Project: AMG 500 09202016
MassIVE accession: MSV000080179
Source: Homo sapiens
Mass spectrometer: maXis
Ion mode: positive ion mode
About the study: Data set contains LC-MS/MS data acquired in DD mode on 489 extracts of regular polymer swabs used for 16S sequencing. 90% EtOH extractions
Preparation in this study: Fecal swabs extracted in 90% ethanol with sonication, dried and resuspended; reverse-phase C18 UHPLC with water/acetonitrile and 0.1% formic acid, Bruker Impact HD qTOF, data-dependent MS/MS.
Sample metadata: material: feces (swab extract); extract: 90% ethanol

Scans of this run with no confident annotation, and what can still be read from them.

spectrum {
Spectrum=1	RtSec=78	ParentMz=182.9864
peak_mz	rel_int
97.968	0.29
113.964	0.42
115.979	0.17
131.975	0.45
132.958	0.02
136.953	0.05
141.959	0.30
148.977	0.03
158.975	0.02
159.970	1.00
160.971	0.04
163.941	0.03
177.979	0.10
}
Reads as inorganic or metal-containing ion. Confidence 0.80.

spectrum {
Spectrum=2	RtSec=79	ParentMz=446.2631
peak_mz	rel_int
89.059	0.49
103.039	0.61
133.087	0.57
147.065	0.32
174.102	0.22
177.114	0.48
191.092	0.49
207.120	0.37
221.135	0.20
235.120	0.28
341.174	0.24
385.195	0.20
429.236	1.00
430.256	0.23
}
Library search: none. Ranked ion formulas (unconfirmed): C22H37N3NaO5+ 0.18. Neutral losses: NH3 to 429.236. Fragments with one fitting formula: 103.039 C4H7O3+.

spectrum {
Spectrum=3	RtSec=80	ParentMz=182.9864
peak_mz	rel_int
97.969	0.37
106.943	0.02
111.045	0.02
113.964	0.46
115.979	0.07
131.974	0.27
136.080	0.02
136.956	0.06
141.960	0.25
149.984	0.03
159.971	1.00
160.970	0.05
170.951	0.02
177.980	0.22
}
Reads as inorganic or metal-containing ion. Confidence 0.80.

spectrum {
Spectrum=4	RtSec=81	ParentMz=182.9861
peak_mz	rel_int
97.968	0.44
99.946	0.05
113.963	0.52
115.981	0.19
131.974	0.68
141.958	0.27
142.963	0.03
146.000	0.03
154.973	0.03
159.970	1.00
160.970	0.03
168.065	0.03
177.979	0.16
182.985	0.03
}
Reads as inorganic or metal-containing ion. Confidence 0.80.

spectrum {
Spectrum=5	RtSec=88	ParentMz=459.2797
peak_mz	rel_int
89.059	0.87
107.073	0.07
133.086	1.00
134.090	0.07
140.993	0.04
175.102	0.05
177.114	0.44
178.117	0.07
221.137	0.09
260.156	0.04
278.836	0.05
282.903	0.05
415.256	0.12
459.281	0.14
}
[M+H]+ of C20H42O11, probably decaethylene glycol, OCCOCCOCCOCCOCCOCCOCCOCCOCCOCCO. Class: Organooxygen compounds. This scan alone may not settle the call. Confidence 0.79.
Ranked candidates for C20H42O11 [M+H]+: 0.79 decaethylene glycol, OCCOCCOCCOCCOCCOCCOCCOCCOCCOCCO; 0.21 not listed
Assigned peaks: 459.281 precursor; 415.256 C18H39O10+ loss of C2H4O; 221.137 C10H21O5+ (*CCOCCOCCOCCOCCO); 133.086 C6H13O3+ (*CCOCCOCCO); 89.059 C4H9O2+ (*CCOCCO)

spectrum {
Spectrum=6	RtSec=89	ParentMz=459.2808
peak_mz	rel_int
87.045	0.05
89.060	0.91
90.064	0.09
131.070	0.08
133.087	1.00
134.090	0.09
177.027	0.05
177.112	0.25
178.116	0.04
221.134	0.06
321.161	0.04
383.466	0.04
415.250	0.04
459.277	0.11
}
[M+H]+ of C20H42O11, probably decaethylene glycol, OCCOCCOCCOCCOCCOCCOCCOCCOCCOCCO. Confidence 0.87.
Ranked candidates for C20H42O11 [M+H]+: 0.87 decaethylene glycol, OCCOCCOCCOCCOCCOCCOCCOCCOCCOCCO; 0.13 not listed
Assigned peaks: 177.112 C8H17O4+ (*CCOCCOCCOCCO); 133.087 C6H13O3+ (*CCOCCOCCO); 131.070 C6H11O3+; 89.060 C4H9O2+ (*CCOCCO); 87.045 C4H7O2+

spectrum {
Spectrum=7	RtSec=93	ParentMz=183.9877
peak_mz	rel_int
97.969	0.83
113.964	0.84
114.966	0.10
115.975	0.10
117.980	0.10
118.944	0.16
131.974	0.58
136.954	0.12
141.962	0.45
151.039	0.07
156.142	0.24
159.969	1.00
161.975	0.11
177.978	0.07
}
Reads as inorganic or metal-containing ion. Confidence 0.80.

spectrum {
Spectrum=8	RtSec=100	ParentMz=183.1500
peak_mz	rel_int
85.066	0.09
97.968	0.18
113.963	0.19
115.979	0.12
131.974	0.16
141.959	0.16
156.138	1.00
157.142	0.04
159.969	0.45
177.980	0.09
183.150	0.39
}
C10H19N2O+; most likely C10H18N2O as [M+H]+. No structure assigned.

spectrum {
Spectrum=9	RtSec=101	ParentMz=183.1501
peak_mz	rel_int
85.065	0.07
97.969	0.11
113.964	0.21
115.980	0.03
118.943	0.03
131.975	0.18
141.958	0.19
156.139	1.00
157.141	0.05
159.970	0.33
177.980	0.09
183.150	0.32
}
C10H19N2O+; most likely C10H18N2O as [M+H]+. No structure assigned.

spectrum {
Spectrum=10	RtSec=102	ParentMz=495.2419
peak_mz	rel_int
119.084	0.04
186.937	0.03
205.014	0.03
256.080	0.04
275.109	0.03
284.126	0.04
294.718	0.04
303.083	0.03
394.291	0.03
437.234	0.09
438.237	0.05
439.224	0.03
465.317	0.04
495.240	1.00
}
Best ion formula, uncertain: C20H40NaO12+. This scan alone may not settle the call.

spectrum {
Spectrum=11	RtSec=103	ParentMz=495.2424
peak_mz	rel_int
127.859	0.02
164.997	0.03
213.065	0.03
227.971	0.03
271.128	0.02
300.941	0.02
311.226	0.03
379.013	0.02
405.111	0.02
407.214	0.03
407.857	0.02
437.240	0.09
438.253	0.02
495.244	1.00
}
Best ion formula, uncertain: C20H40NaO12+. This scan alone may not settle the call.

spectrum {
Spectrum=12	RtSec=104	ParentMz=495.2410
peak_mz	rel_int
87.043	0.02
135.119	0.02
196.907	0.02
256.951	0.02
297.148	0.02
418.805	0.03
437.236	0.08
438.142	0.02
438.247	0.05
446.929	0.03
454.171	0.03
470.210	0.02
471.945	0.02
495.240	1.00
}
Best ion formula, uncertain: C20H40NaO12+. This scan alone may not settle the call.

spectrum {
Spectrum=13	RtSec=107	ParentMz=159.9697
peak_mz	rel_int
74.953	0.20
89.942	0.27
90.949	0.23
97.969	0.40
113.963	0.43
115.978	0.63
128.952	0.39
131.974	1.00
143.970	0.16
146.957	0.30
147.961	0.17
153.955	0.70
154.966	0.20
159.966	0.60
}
Reads as inorganic or metal-containing ion. Confidence 0.80.

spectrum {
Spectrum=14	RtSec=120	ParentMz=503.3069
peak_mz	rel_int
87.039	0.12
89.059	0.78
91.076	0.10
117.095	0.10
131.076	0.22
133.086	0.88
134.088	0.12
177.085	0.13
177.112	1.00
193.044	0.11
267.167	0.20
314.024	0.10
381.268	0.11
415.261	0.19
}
[M+H]+ of C22H46O12, probably undecaethylene glycol, OCCOCCOCCOCCOCCOCCOCCOCCOCCOCCOCCO.

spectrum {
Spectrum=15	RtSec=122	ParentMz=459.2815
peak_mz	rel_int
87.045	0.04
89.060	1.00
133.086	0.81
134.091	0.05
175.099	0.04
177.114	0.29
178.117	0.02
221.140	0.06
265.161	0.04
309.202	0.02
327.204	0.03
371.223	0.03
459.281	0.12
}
[M+H]+ of C20H42O11, probably decaethylene glycol, OCCOCCOCCOCCOCCOCCOCCOCCOCCOCCO. This scan alone may not settle the call. Confidence 0.74.
Ranked candidates for C20H42O11 [M+H]+: 0.74 decaethylene glycol, OCCOCCOCCOCCOCCOCCOCCOCCOCCOCCO; 0.26 not listed
Assigned peaks: 459.281 precursor; 221.140 C10H21O5+ (*CCOCCOCCOCCOCCO); 133.086 C6H13O3+ (*CCOCCOCCO); 89.060 C4H9O2+ (*CCOCCO)

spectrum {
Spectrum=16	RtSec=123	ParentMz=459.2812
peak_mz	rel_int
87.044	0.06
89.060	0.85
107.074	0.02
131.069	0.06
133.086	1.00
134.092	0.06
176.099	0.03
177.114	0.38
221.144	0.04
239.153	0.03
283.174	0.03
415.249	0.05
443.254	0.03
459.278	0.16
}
[M+H]+ of C20H42O11, probably decaethylene glycol, OCCOCCOCCOCCOCCOCCOCCOCCOCCOCCO. This scan alone may not settle the call. Confidence 0.74.
Ranked candidates for C20H42O11 [M+H]+: 0.74 decaethylene glycol, OCCOCCOCCOCCOCCOCCOCCOCCOCCOCCO; 0.26 not listed
Assigned peaks: 459.278 precursor; 133.086 C6H13O3+ (*CCOCCOCCO); 89.060 C4H9O2+ (*CCOCCO); 87.044 C4H7O2+

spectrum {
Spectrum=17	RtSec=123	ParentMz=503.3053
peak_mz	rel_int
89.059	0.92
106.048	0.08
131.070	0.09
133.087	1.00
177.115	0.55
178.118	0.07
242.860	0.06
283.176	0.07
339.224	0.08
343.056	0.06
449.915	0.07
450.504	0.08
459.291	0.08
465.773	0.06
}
[M+H]+ of C22H46O12, probably undecaethylene glycol, OCCOCCOCCOCCOCCOCCOCCOCCOCCOCCOCCO. Confidence 0.83.
Ranked candidates for C22H46O12 [M+H]+: 0.83 undecaethylene glycol, OCCOCCOCCOCCOCCOCCOCCOCCOCCOCCOCCO; 0.17 not listed
Assigned peaks: 283.176 C12H27O7+ (*OCCOCCOCCOCCOCCOCCO); 133.087 C6H13O3+ (*CCOCCOCCO); 131.070 C6H11O3+; 89.059 C4H9O2+ (*CCOCCO)

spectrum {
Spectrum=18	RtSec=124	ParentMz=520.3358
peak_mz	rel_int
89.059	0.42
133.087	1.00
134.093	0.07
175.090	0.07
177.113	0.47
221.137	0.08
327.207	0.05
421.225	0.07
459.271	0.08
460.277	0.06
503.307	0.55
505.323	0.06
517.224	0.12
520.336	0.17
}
[M+NH4]+ of C22H46O12, probably undecaethylene glycol, OCCOCCOCCOCCOCCOCCOCCOCCOCCOCCOCCO. Confidence 0.89.
Ranked candidates for C22H46O12 [M+NH4]+: 0.89 undecaethylene glycol, OCCOCCOCCOCCOCCOCCOCCOCCOCCOCCOCCO; 0.11 not listed
Assigned peaks: 520.336 precursor; 503.307 C22H47O12+ loss of NH3; 460.277 C19H42NO11+ loss of C3H8O; 221.137 C10H21O5+ (*CCOCCOCCOCCOCCO); 177.113 C8H17O4+ (*CCOCCOCCOCCO); 133.087 C6H13O3+ (*CCOCCOCCO); 89.059 C4H9O2+ (*CCOCCO)

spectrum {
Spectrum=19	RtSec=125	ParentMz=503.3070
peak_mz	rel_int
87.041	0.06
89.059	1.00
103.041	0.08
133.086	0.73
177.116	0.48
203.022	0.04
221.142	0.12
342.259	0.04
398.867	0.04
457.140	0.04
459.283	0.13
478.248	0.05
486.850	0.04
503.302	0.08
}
[M+H]+ of C22H46O12, probably undecaethylene glycol, OCCOCCOCCOCCOCCOCCOCCOCCOCCOCCOCCO. This scan alone may not settle the call. Confidence 0.79.
Ranked candidates for C22H46O12 [M+H]+: 0.79 undecaethylene glycol, OCCOCCOCCOCCOCCOCCOCCOCCOCCOCCOCCO; 0.21 not listed
Assigned peaks: 503.302 precursor; 459.283 C20H43O11+ loss of C2H4O; 133.086 C6H13O3+ (*CCOCCOCCO); 89.059 C4H9O2+ (*CCOCCO)

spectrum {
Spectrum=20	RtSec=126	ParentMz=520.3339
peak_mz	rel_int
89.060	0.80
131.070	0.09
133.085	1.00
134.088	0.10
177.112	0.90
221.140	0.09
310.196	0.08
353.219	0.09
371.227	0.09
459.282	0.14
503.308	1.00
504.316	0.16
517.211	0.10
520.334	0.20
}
[M+NH4]+ of C22H46O12, probably undecaethylene glycol, OCCOCCOCCOCCOCCOCCOCCOCCOCCOCCOCCO. Confidence 0.83.
Ranked candidates for C22H46O12 [M+NH4]+: 0.83 undecaethylene glycol, OCCOCCOCCOCCOCCOCCOCCOCCOCCOCCOCCO; 0.17 not listed
Assigned peaks: 520.334 precursor; 503.308 C22H47O12+ loss of NH3; 459.282 C20H43O11+ (*OCCOCCOCCOCCOCCOCCOCCOCCOCCOCCO); 371.227 C16H35O9+ (*OCCOCCOCCOCCOCCOCCOCCOCCO); 221.140 C10H21O5+ (*CCOCCOCCOCCOCCO); 177.112 C8H17O4+ (*CCOCCOCCOCCO); 133.085 C6H13O3+ (*CCOCCOCCO); 131.070 C6H11O3+; 89.060 C4H9O2+ (*CCOCCO)

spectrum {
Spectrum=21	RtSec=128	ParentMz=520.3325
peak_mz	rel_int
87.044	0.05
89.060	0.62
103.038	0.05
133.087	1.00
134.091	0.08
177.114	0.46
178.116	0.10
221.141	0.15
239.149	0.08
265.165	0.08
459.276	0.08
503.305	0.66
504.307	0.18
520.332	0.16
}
Composition C22H50NO12+; not identified further. This scan alone may not settle the call.

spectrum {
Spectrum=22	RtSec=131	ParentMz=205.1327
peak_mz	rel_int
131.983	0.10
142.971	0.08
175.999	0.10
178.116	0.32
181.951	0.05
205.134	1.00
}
Best ion formula, uncertain: C12H17N2O+. This scan alone may not settle the call.

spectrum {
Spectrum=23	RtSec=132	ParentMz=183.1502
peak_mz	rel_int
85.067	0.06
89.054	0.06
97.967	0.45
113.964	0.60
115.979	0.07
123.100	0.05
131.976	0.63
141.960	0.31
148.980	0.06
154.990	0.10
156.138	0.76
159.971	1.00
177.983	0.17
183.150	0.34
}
C10H19N2O+; most likely C10H18N2O as [M+H]+. No structure assigned. Some main peaks are unassigned, so the spectrum may be mixed.

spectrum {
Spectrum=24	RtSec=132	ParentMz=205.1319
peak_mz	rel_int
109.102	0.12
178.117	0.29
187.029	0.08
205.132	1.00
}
Composition C10H18N2NaO+; not identified further. This ion alone may not settle the call.

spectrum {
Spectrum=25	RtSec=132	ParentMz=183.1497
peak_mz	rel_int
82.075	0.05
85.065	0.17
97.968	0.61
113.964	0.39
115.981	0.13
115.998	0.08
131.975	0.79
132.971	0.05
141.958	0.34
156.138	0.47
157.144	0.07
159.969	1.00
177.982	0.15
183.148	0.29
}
C10H19N2O+; most likely C10H18N2O as [M+H]+. No structure assigned. Some main peaks are unassigned, so the spectrum may be mixed.

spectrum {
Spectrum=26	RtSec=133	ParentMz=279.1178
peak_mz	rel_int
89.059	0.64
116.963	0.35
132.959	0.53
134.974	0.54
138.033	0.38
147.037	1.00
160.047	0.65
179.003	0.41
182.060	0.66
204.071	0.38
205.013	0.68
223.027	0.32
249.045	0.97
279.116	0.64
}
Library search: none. Formula: undetermined. Fragments with one fitting formula: 89.059 C4H9O2+.

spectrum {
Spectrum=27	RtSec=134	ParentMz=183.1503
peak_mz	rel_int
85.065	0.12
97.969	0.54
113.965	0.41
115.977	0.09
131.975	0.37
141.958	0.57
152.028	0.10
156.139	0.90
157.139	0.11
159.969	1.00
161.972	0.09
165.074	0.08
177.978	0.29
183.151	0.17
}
C10H19N2O+; most likely C10H18N2O as [M+H]+. No structure assigned. Some main peaks are unassigned, so the spectrum may be mixed.

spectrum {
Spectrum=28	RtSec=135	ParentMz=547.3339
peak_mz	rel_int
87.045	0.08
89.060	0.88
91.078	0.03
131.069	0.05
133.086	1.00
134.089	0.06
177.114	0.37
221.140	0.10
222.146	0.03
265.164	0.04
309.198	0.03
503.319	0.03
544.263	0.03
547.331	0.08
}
[M+H]+ of C24H50O13; best candidate, uncertain: dodecaethylene glycol, OCCOCCOCCOCCOCCOCCOCCOCCOCCOCCOCCOCCO. Confidence 0.69.
Ranked candidates for C24H50O13 [M+H]+: 0.69 dodecaethylene glycol, OCCOCCOCCOCCOCCOCCOCCOCCOCCOCCOCCOCCO; 0.31 not listed
Assigned peaks: 547.331 precursor; 265.164 C12H25O6+; 221.140 C10H21O5+; 133.086 C6H13O3+; 89.060 C4H9O2+; 87.045 C4H7O2+

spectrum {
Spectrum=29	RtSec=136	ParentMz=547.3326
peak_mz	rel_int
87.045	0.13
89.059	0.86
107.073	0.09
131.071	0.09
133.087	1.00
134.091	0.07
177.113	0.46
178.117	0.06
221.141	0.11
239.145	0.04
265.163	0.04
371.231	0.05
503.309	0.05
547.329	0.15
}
[M+H]+ of C24H50O13; best candidate, uncertain: dodecaethylene glycol, OCCOCCOCCOCCOCCOCCOCCOCCOCCOCCOCCOCCO. Confidence 0.69.
Ranked candidates for C24H50O13 [M+H]+: 0.69 dodecaethylene glycol, OCCOCCOCCOCCOCCOCCOCCOCCOCCOCCOCCOCCO; 0.31 not listed
Assigned peaks: 547.329 precursor; 503.309 C22H47O12+ loss of C2H4O; 177.113 C8H17O4+; 133.087 C6H13O3+; 131.071 C6H11O3+; 89.059 C4H9O2+
